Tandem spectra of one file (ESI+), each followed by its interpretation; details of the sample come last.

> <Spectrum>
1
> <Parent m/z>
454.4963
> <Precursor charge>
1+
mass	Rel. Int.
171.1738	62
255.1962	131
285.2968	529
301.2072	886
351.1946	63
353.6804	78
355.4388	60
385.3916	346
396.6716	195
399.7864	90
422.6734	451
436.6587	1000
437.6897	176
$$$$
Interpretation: Tentative composition C30H64NO+. Observed at 70.1 min.

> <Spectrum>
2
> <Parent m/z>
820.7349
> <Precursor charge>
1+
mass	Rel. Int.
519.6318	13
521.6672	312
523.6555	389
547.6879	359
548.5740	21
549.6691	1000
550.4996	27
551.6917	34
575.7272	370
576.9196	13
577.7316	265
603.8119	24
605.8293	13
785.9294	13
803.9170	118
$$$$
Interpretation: Composition C51H98NO6+; not identified further. This scan alone may not settle the call. Observed at 70.2 min.

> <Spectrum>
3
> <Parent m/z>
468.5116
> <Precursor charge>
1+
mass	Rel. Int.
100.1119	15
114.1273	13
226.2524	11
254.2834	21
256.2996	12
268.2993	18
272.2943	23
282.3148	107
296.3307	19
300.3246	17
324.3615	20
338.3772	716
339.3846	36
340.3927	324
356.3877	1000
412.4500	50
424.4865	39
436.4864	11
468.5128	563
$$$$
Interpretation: Tentative composition C31H66NO+. Confidence 0.52. Observed at 70.2 min.
Fragment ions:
468.5128 = C31H66NO+ (precursor)
412.4500 = C27H58NO+ (C4H8 lost)
356.3877 = C23H50NO+ (C8H16 lost)
340.3927 = C23H50N+ (C8H16O lost)
338.3772 = C23H48N+ (C8H18O lost)
282.3148 = C19H40N+ (C12H26O lost)

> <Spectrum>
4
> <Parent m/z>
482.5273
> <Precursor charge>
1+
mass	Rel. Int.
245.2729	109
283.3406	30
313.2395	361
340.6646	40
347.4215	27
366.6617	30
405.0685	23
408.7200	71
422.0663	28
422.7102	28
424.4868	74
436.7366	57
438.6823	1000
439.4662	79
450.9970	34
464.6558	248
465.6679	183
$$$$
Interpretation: Composition C32H68NO+; not identified further. This scan alone may not settle the call. Observed at 70.4 min.

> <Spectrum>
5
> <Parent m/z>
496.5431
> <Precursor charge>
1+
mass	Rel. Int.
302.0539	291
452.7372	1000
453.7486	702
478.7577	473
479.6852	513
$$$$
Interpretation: Tentative composition C33H70NO+. Observed at 70.5 min.

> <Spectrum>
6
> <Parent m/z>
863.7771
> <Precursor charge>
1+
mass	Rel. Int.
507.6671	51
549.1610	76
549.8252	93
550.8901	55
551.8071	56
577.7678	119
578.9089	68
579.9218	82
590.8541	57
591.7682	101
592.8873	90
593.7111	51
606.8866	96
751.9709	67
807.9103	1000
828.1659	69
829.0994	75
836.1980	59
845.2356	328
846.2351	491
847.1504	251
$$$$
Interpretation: Tentative composition C53H103N2O6+. This ion alone may not settle the call. Observed at 70.7 min.

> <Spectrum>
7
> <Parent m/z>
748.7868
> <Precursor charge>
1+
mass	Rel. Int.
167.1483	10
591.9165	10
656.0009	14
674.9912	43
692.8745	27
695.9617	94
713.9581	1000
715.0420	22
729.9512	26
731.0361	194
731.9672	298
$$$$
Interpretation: Tentative composition C50H102NO2+. This scan alone may not settle the call. Much of the strong signal is not assigned to this ion. Observed at 70.7 min.

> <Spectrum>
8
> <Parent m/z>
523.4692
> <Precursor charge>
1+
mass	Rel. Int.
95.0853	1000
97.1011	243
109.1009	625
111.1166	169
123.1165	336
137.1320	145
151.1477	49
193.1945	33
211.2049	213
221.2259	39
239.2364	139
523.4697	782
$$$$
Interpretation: Tentative composition C33H63O4+. Observed at 70.8 min.
Fragment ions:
523.4697 = C33H63O4+ (precursor)
239.2364 = C16H31O+
211.2049 = C14H27O+
151.1477 = C11H19+
137.1320 = C10H17+
123.1165 = C9H15+
111.1166 = C8H15+
109.1009 = C8H13+
97.1011 = C7H13+
95.0853 = C7H11+

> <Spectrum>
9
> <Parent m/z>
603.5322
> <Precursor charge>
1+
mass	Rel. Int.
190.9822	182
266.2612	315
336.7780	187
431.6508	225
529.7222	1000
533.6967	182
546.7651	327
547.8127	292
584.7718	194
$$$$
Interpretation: Tentative composition C39H71O4+. Observed at 70.8 min.

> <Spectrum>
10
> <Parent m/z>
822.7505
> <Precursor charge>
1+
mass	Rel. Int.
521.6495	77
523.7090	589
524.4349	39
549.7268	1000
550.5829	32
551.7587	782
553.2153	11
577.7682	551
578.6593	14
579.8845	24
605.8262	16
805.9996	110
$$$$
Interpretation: Composition C51H100NO6+; not identified further. This scan alone may not settle the call. Observed at 70.8 min.

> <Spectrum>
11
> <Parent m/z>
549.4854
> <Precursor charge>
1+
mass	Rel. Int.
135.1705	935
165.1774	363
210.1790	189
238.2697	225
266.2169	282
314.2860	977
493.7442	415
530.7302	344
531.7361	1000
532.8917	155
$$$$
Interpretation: Composition C35H65O4+; not identified further. This scan alone may not settle the call. Observed at 70.8 min.

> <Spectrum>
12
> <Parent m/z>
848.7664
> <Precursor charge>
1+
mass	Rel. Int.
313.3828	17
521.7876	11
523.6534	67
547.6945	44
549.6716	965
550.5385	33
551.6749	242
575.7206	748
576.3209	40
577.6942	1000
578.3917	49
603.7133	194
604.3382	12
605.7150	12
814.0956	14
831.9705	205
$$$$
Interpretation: Tentative composition C53H102NO6+. Observed at 70.9 min.

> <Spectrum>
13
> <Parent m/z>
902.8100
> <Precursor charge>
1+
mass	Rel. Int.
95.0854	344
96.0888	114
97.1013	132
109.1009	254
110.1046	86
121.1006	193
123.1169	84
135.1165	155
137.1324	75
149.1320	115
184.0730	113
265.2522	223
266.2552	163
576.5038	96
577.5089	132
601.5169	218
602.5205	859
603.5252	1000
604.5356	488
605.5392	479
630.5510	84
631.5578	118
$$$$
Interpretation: Tentative composition C57H108NO6+. This scan alone may not settle the call. Observed at 70.9 min.

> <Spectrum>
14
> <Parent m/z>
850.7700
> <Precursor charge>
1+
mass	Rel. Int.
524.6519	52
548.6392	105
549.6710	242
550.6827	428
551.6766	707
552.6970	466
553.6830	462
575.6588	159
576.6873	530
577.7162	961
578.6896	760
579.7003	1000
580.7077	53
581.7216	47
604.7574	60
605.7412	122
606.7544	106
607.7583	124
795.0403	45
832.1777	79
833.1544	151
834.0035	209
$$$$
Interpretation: Tentative composition C53H102NO6+. What was isolated is the M+2 isotope of that ion. Observed at 71.1 min.

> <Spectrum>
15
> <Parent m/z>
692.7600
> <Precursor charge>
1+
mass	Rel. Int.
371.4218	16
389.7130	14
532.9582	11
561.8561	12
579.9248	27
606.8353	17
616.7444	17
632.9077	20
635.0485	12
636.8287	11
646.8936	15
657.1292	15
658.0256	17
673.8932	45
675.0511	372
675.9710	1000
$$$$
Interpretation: Reads as inorganic or metal-containing ion. This scan alone may not settle the call. Confidence 0.71. Observed at 71.3 min.

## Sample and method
Organism: Homo sapiens
MS platform: LTQ Orbitrap Velos
Sample: time: 0 h; material: primary human airway epithelial cells; treatment: mock infection; method: lipidomics LC-MS/MS positive mode, HSS T3 column, LTQ Orbitrap Velos
Title: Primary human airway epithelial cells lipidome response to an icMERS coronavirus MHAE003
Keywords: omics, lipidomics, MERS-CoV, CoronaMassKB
